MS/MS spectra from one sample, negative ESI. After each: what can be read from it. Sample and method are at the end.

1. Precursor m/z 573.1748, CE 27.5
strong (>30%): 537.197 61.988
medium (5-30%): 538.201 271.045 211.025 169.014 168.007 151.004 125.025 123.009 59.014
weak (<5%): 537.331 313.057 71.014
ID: By mass alone: 125.025 C6H5O3-, 59.014 C2H3O2-. No formula scored well. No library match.

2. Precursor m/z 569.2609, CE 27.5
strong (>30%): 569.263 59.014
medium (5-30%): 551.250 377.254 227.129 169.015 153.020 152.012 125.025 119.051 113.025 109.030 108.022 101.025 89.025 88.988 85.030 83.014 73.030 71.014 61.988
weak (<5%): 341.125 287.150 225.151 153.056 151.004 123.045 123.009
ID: Ion formula probably C28H41O12-. (p = 0.81).

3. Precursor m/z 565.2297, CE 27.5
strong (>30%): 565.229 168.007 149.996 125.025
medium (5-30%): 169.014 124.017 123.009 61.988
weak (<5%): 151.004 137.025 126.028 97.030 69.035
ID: By mass alone: 125.025 C6H5O3-, 97.030 C5H5O2-, 69.035 C4H5O-. Tentative formulas, best first: C28H37O12-, score 0.47. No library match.

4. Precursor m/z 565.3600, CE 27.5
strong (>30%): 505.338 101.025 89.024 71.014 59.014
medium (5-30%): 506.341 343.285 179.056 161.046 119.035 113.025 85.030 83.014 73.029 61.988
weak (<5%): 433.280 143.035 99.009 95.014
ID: By mass alone: 101.025 C4H5O3-, 71.014 C3H3O2-, 59.014 C2H3O2-. Tentative formulas, best first: C28H53O11-, score 0.40. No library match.

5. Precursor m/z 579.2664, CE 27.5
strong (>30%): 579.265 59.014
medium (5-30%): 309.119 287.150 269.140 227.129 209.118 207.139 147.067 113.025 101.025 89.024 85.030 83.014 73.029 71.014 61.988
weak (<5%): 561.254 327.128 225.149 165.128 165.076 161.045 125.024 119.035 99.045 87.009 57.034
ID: By mass alone: 101.025 C4H5O3-, 71.014 C3H3O2-, 59.014 C2H3O2-. Tentative formulas, best first: C26H43O14-, score 0.56; C27H39N4O10-, score 0.42. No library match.

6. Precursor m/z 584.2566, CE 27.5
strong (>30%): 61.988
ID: Tentative formulas, best first: C24H42NO15-, score 0.51. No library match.

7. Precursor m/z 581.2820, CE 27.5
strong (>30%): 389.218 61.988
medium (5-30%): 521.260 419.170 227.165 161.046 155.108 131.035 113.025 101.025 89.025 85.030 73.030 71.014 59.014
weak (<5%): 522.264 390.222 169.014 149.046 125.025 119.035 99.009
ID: Ion formula C26H45O14-; adduct and structure open. (p = 0.99).

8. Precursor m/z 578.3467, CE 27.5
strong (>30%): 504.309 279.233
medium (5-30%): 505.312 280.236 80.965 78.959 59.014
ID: Tentatively the lipid LPC 18:2 (C26H50NO7P, [M+CH3COO]-). (p = 0.50).

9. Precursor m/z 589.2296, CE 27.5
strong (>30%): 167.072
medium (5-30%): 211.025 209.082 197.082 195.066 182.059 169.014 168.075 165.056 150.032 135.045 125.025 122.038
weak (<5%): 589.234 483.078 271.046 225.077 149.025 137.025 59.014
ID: By mass alone: 125.025 C6H5O3-. Tentative formulas, best first: C30H37O12-, score 0.40. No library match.

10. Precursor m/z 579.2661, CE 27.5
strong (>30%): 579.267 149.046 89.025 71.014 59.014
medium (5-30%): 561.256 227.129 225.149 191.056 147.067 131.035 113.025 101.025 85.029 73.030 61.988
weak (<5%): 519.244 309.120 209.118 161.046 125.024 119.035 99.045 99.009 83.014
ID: Ion C26H43O14-, likely [M+CH3COO]- of C24H40O12; structure open. (p = 0.82).

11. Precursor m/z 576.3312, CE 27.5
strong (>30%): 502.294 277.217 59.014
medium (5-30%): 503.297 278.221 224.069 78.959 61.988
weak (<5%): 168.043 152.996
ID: Ion C28H51NO9P-, likely [M+CH3COO]- of C26H48NO7P; structure open. Class: Glycerophospholipids. (p = 0.85).

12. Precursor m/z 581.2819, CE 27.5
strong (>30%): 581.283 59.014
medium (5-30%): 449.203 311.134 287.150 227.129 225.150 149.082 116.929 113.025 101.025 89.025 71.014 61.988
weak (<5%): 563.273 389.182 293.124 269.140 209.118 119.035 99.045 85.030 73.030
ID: By mass alone: 101.025 C4H5O3-, 71.014 C3H3O2-, 59.014 C2H3O2-. Tentative formulas, best first: C26H45O14-, score 0.66; C27H41N4O10-, score 0.34. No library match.

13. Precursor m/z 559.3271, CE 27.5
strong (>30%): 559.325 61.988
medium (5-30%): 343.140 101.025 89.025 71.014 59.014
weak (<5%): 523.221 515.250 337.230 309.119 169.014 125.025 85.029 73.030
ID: By mass alone: 101.025 C4H5O3-, 71.014 C3H3O2-, 59.014 C2H3O2-. No formula scored well. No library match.

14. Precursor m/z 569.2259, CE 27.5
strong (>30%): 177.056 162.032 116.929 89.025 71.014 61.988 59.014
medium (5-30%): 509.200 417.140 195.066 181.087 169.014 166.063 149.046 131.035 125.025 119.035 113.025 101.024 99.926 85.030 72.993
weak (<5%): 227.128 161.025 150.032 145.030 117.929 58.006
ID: Ion formula probably C27H37O13-. (p = 0.77).

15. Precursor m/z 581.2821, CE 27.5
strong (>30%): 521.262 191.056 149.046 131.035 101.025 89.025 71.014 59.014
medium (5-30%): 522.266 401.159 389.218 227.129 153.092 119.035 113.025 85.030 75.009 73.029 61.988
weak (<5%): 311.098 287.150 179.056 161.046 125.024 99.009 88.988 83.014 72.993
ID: Mass differences fit C2H4O2 to 521.262. Ion formula probably C26H45O14-. (p = 0.63).

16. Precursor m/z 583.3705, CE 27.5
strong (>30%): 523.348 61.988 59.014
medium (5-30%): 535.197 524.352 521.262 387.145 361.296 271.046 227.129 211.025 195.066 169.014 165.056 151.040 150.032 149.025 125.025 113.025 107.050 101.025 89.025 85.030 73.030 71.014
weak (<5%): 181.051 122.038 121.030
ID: By mass alone: 107.050 C7H7O-, 71.014 C3H3O2-, 59.014 C2H3O2-. No formula scored well. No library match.

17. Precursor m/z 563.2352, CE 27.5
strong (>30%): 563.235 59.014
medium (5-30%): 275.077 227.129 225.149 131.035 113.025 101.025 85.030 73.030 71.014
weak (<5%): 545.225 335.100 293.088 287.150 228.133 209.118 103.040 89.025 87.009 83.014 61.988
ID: Ion C25H39O14-, likely [M-H]- of C25H40O14; structure open. (p = 0.79).

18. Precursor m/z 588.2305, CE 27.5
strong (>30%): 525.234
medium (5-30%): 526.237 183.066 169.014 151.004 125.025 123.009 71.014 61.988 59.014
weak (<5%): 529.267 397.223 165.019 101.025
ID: By mass alone: 125.025 C6H5O3-, 71.014 C3H3O2-, 59.014 C2H3O2-. Tentative formulas, best first: C26H38NO14-, score 0.40. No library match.

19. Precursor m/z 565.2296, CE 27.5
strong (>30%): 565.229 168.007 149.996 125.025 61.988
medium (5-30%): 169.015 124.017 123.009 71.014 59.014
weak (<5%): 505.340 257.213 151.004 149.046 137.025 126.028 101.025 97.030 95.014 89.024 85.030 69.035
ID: By mass alone: 125.025 C6H5O3-, 71.014 C3H3O2-, 59.014 C2H3O2-. Tentative formulas, best first: C29H33N4O8-, score 0.15. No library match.

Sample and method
Species named by the depositors: Quercus aliena var. acutiserrata
Mass spectrometer: Q Exactive
Project: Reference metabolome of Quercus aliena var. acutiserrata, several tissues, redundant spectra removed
